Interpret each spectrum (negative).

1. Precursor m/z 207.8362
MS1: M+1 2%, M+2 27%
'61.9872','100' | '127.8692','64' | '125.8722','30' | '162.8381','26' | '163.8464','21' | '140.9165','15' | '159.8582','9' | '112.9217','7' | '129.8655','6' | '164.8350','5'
Likely inorganic or metal-containing ion. Confidence 0.80. RT 5.7 min. Energy setting: 40.

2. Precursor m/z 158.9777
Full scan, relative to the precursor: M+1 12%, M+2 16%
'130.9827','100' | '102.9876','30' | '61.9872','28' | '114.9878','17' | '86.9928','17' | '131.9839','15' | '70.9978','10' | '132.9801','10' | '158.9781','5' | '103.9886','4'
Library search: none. Formula: undetermined. Losses from the precursor: CO to 130.9827, CO2 to 114.9878. RT 5.7 min. Energy setting: 40.

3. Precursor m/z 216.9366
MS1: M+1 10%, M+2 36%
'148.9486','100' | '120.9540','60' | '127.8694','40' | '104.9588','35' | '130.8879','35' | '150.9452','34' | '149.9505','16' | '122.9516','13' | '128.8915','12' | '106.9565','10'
Likely inorganic or metal-containing ion. Confidence 0.80. RT 5.7 min. Energy setting: 40.

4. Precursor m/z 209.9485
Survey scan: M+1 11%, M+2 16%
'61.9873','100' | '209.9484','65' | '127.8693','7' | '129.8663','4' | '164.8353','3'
Likely inorganic or metal-containing ion. Confidence 0.80. RT 5.7 min. Energy setting: 40.

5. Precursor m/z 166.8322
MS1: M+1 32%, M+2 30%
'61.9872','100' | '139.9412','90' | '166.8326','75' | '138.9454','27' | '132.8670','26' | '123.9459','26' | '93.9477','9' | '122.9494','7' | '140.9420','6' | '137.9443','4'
Likely inorganic or metal-containing ion. Confidence 0.80. RT 5.7 min. Energy setting: 40.

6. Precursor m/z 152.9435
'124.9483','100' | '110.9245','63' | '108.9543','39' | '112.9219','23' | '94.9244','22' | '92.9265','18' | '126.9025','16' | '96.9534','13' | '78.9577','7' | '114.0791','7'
Likely inorganic or metal-containing ion. Confidence 0.80. RT 5.7 min. Energy setting: 40.

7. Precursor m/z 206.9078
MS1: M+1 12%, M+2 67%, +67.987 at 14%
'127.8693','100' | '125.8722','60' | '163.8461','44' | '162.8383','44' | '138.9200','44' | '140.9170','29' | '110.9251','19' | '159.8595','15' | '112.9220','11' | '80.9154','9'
Likely inorganic or metal-containing ion. Confidence 0.80. RT 5.7 min. Energy setting: 40.

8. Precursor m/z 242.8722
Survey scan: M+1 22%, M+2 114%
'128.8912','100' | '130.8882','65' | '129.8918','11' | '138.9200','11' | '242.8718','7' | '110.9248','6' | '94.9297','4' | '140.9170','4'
Likely inorganic or metal-containing ion. Confidence 0.80. RT 5.7 min. Energy setting: 40.

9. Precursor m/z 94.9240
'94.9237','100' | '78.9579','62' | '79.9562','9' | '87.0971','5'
Likely inorganic or metal-containing ion. This scan alone may not settle the call. Confidence 0.78. RT 5.7 min. Energy setting: 40.

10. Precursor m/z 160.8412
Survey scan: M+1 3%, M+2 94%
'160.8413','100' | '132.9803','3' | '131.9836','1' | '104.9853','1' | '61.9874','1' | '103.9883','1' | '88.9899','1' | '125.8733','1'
Likely inorganic or metal-containing ion. Confidence 0.80. RT 5.7 min. Energy setting: 40.

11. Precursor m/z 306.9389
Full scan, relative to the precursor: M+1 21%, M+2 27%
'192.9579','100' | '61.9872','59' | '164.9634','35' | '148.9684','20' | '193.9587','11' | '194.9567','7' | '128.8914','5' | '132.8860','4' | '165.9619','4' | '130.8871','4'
Likely inorganic or metal-containing ion. Confidence 0.80. RT 5.7 min. Energy setting: 40.

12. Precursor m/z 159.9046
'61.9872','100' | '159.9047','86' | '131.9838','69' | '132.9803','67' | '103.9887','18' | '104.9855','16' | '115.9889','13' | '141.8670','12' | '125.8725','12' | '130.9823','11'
Likely inorganic or metal-containing ion. Confidence 0.80. The spectrum may be mixed. RT 5.7 min. Energy setting: 40.

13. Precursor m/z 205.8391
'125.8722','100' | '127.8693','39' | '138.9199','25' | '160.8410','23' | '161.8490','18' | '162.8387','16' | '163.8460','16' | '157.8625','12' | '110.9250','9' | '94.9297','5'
Likely inorganic or metal-containing ion. Confidence 0.80. RT 5.7 min. Energy setting: 40.

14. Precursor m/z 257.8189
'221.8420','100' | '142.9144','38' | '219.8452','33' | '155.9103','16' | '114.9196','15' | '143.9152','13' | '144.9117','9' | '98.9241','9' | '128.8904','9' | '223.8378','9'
Likely inorganic or metal-containing ion. Confidence 0.80. RT 5.7 min. Energy setting: 40.

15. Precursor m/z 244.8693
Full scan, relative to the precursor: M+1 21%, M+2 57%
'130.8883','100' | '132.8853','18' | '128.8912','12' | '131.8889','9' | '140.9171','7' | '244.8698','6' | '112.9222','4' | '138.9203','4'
Likely inorganic or metal-containing ion. Confidence 0.80. RT 5.7 min. Energy setting: 40.

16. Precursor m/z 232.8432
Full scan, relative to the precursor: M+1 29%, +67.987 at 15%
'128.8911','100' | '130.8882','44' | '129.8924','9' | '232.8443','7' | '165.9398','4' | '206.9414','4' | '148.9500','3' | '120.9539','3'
Likely inorganic or metal-containing ion. Confidence 0.80. RT 5.7 min. Energy setting: 40.

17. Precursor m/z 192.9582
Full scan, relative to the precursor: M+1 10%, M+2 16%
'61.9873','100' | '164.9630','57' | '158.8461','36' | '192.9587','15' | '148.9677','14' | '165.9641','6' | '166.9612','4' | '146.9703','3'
Likely inorganic or metal-containing ion. Confidence 0.80. RT 5.7 min. Energy setting: 40.

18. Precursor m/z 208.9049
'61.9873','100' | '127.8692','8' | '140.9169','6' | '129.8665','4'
Likely inorganic or metal-containing ion. Confidence 0.80. RT 5.7 min. Energy setting: 40.

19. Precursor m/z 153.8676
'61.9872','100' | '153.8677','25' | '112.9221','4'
Likely inorganic or metal-containing ion. Confidence 0.80. RT 5.7 min. Energy setting: 40.

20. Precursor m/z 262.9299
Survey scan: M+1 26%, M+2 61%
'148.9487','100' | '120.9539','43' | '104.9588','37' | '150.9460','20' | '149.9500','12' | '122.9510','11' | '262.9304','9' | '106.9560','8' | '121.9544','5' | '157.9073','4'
Likely inorganic or metal-containing ion. Confidence 0.80. RT 5.7 min. Energy setting: 40.

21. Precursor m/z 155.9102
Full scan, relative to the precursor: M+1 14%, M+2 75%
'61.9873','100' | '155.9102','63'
Likely inorganic or metal-containing ion. This scan alone may not settle the call. Confidence 0.78. RT 5.7 min. Energy setting: 40.

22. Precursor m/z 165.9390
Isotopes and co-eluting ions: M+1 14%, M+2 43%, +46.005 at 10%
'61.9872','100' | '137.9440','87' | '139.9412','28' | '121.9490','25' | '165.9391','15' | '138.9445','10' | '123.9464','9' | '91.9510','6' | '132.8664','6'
Likely inorganic or metal-containing ion. Confidence 0.80. RT 5.7 min. Energy setting: 40.

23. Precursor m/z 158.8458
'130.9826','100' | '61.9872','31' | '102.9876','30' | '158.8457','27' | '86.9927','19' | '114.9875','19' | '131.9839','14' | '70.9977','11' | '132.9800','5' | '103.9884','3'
Likely inorganic or metal-containing ion. This scan alone may not settle the call. Confidence 0.78. The spectrum may be mixed. RT 5.7 min. Energy setting: 40.

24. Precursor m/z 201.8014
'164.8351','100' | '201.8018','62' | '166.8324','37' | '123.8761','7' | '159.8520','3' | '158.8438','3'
Likely inorganic or metal-containing ion. Confidence 0.80. RT 5.7 min. Energy setting: 40.

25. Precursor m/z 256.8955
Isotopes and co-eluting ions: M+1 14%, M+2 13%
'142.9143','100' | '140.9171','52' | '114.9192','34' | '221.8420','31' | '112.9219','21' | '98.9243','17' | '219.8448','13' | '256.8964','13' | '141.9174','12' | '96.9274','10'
Likely inorganic or metal-containing ion. Confidence 0.80. RT 5.7 min. Energy setting: 40.

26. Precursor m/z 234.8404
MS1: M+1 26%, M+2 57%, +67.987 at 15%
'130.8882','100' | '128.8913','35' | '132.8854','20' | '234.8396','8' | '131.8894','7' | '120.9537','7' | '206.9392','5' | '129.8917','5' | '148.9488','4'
Likely inorganic or metal-containing ion. Confidence 0.80. RT 5.7 min. Energy setting: 40.

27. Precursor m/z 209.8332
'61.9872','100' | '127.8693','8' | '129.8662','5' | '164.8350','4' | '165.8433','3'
Likely inorganic or metal-containing ion. Confidence 0.80. The spectrum may be mixed. RT 5.7 min. Energy setting: 40.

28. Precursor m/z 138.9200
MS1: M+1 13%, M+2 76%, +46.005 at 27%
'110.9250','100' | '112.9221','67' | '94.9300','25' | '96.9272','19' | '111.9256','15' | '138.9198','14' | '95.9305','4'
Likely inorganic or metal-containing ion. Confidence 0.80. RT 5.7 min. Energy setting: 40.

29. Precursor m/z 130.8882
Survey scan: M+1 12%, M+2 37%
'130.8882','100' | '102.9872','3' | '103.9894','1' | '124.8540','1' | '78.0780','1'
Likely inorganic or metal-containing ion. Confidence 0.65. RT 5.7 min. Energy setting: 40.

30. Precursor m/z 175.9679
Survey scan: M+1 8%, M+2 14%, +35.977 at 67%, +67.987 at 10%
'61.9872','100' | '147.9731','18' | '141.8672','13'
Likely inorganic or metal-containing ion. Confidence 0.80. RT 5.7 min. Energy setting: 40.

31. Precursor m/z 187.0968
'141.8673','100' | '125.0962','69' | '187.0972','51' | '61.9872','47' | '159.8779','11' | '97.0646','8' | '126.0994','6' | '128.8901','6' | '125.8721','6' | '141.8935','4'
Likely inorganic or metal-containing ion. This scan alone may not settle the call. Confidence 0.78. The spectrum may be mixed. RT 5.7 min. Energy setting: 40.

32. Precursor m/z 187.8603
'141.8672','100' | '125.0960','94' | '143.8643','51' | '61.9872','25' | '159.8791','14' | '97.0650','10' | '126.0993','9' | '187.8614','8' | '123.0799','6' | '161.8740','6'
Likely inorganic or metal-containing ion. Confidence 0.80. The spectrum may be mixed. RT 5.7 min. Energy setting: 40.

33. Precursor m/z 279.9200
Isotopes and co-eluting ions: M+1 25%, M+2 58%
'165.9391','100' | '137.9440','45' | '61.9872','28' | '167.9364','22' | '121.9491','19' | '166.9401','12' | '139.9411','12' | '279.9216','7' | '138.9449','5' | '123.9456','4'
Likely inorganic or metal-containing ion. Confidence 0.80. RT 5.7 min. Energy setting: 40.

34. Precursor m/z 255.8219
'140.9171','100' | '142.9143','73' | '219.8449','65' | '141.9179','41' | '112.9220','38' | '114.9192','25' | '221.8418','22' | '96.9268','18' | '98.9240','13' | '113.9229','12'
Likely inorganic or metal-containing ion. Confidence 0.80. The spectrum may be mixed. RT 5.7 min. Energy setting: 40.

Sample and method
Organism: Homo sapiens
Mass spectrometer: Thermo Q Exactive HF-X Orbitrap
Method: negative ion mode
Strain: SNU-668 Erastin-resistant
Genotype: non-targeting control shRNA
Material: gastric cancer cells
Sample: treatment: Control; chromatography: Reversed phase; ACQUITY UPLC HSS T3 (100 x 2.1 mm, 1.8 µm)
Data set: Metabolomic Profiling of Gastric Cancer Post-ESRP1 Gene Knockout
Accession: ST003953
